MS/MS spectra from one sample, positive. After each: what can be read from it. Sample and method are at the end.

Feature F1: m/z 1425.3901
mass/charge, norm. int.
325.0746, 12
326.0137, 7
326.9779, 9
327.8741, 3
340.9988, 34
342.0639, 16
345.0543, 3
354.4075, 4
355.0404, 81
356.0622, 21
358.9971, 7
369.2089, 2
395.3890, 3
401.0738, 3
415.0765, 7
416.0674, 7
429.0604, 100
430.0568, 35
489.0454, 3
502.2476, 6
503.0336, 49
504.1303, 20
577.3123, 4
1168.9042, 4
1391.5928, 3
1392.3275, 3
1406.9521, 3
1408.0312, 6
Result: Likely siloxane background ion. This scan alone may not settle the call. Estimated probability 0.93. Eluted at 26.6 min.

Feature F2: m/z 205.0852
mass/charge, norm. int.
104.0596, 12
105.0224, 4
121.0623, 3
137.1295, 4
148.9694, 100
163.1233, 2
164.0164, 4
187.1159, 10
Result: Best ion formula, uncertain: C12H13O3+. This scan alone may not settle the call. Some main peaks are unassigned, so the spectrum may be mixed. Eluted at 26.0 min.

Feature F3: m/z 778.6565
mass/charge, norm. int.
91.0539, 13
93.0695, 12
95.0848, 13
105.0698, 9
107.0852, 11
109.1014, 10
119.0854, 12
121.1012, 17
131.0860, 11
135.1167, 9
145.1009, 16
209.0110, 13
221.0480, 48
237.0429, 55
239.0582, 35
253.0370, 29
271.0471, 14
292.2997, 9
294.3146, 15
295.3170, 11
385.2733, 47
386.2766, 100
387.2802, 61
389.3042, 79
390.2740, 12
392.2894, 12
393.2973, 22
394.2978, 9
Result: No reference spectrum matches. Formula: undetermined. Low-mass fragments fit 145.1009 C11H13+, 135.1167 C10H15+, 131.0860 C10H11+, 121.1012 C9H13+, 119.0854 C9H11+, 109.1014 C8H13+, 107.0852 C8H11+, 105.0698 C8H9+, 95.0848 C7H11+, 93.0695 C7H9+, 91.0539 C7H7+. Eluted at 25.7 min.

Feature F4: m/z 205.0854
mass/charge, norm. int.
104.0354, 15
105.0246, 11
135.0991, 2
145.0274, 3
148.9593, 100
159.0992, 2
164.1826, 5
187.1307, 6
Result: Best ion formula, uncertain: C12H13O3+. This scan alone may not settle the call. Some main peaks are unassigned, so the spectrum may be mixed. Eluted at 26.2 min.

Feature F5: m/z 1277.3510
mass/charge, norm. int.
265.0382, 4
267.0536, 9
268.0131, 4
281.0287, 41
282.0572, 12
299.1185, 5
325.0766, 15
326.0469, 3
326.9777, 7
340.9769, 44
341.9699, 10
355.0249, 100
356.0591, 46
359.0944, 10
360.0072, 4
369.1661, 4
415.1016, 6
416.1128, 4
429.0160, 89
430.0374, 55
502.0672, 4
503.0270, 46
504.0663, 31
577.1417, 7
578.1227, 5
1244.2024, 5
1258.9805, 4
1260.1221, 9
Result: Likely siloxane background ion. This scan alone may not settle the call. Estimated probability 0.93. Eluted at 26.0 min.

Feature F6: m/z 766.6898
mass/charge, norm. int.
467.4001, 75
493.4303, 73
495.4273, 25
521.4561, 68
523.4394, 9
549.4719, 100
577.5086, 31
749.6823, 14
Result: Best ion formula, uncertain: C47H92NO6+. This scan alone may not settle the call. Eluted at 26.5 min.

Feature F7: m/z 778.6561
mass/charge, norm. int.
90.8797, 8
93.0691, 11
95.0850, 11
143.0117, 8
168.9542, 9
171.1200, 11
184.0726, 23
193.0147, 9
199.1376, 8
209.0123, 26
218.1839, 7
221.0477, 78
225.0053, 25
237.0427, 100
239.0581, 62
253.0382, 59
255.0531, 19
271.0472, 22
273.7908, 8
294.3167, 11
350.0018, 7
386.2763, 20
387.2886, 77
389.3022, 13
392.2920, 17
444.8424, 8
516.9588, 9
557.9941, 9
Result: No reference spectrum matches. Formula: undetermined. Low-mass fragments fit 95.0850 C7H11+, 93.0691 C7H9+. Eluted at 25.9 min.

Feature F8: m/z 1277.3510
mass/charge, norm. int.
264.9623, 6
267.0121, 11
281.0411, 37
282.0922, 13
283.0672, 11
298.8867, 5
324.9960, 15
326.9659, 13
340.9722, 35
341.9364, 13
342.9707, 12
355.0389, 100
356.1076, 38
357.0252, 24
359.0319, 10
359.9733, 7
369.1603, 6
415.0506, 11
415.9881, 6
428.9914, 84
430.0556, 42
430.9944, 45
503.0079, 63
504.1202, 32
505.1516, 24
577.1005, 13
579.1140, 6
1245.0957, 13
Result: Likely siloxane background ion. This scan alone may not settle the call. Estimated probability 0.93. Eluted at 26.0 min.

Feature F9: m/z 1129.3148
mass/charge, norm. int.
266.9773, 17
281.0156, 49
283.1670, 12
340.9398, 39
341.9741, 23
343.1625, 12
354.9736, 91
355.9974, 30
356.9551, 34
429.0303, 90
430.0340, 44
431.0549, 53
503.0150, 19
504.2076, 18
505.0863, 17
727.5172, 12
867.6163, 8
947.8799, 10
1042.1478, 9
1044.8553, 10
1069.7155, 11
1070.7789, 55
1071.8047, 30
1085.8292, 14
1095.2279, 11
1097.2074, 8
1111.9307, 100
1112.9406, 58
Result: Likely siloxane background ion. This scan alone may not settle the call. Estimated probability 0.93. Eluted at 25.6 min.

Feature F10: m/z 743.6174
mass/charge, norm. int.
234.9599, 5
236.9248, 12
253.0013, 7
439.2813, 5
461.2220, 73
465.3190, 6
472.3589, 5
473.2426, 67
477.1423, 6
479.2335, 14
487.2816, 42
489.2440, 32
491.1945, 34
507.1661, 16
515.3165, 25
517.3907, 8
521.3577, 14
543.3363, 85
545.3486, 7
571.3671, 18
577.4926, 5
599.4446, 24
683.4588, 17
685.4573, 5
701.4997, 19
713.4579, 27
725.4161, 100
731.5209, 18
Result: Best ion formula, uncertain: C45H84NaO6+. This scan alone may not settle the call. Some main peaks are unassigned, so the spectrum may be mixed. Eluted at 26.0 min.

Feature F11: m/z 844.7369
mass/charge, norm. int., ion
545.5043, 22, 
547.4849, 81, 
549.4783, 5, 
573.4961, 34, 
599.5152, 43, 
601.5182, 15, C39H69O4+
809.6868, 9, 
827.7128, 100, C53H95O6+ loss of NH3
Result: Ion formula C53H98NO6+; adduct and structure open. This scan alone may not settle the call. Estimated probability 0.97. Eluted at 26.6 min.

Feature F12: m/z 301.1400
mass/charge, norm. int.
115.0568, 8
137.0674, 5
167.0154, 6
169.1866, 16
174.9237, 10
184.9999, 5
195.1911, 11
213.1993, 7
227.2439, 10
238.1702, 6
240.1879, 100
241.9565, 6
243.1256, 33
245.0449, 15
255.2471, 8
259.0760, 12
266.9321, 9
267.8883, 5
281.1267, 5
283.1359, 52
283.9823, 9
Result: Ion formula C16H22NaO4+; adduct and structure open. Another ion of the same compound would help confirm this. Eluted at 26.7 min.

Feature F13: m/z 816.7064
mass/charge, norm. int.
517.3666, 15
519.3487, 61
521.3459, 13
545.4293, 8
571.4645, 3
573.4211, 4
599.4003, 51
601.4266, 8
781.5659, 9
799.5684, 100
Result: Best ion formula, uncertain: C51H94NO6+. Some main peaks are unassigned, so the spectrum may be mixed. Eluted at 26.1 min.

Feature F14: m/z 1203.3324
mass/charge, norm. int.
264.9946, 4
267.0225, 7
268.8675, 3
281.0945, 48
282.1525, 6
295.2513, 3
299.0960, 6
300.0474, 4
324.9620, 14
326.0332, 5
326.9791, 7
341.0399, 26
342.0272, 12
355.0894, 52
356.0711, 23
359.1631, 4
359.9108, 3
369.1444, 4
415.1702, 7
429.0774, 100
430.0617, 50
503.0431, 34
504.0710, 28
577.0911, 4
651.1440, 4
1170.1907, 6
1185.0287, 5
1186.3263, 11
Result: Likely siloxane background ion. This scan alone may not settle the call. Estimated probability 0.93. Eluted at 25.7 min.

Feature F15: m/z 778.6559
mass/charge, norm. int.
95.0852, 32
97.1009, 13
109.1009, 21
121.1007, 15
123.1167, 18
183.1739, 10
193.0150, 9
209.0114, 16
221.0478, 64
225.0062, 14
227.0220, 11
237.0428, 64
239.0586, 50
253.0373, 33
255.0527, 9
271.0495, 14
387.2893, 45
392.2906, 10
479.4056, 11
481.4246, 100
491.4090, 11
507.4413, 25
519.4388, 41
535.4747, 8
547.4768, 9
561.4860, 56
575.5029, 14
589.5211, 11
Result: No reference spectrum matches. Formula: undetermined. Low-mass fragments fit 123.1167 C9H15+, 121.1007 C9H13+, 109.1009 C8H13+, 97.1009 C7H13+, 95.0852 C7H11+. Eluted at 26.2 min.

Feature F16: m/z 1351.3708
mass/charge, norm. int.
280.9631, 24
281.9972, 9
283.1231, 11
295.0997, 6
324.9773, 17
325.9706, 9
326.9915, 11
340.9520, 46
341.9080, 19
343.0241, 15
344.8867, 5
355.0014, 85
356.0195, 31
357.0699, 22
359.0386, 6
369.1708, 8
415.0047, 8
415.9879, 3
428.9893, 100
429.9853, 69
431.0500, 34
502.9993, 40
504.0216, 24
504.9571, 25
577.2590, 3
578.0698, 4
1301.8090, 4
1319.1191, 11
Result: Likely siloxane background ion. This scan alone may not settle the call. Estimated probability 0.93. Eluted at 26.3 min.

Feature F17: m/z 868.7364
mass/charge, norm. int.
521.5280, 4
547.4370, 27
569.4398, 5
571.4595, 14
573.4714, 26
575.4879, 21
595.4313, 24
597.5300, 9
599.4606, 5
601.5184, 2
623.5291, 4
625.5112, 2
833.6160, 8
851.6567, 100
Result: Best ion formula, uncertain: C55H98NO6+. Eluted at 26.5 min.

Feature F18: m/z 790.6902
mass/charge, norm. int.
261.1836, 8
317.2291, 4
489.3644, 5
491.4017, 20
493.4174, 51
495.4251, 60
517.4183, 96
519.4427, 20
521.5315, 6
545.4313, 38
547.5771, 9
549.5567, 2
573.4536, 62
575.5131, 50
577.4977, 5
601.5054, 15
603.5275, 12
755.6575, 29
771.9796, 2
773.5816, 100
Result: Best ion formula, uncertain: C49H92NO6+. Some main peaks are unassigned, so the spectrum may be mixed. Eluted at 26.2 min.

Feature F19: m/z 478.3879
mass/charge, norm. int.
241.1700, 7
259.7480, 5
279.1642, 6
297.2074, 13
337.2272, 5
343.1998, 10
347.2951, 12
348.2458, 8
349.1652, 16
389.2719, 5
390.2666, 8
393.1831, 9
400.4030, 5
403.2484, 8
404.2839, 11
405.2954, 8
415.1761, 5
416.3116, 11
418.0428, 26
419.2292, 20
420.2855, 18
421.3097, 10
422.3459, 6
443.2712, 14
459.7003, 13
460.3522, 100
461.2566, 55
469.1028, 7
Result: Best ion formula, uncertain: C29H52NO4+. Eluted at 26.5 min.

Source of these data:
Organism or sample type: Homo sapiens
Instrument: LTQ Velos ETD
Sample metadata: method: lipidomics LC-MS/MS positive mode; clinical group: undiagnosed disease patient or family member; material: cerebrospinal fluid
Data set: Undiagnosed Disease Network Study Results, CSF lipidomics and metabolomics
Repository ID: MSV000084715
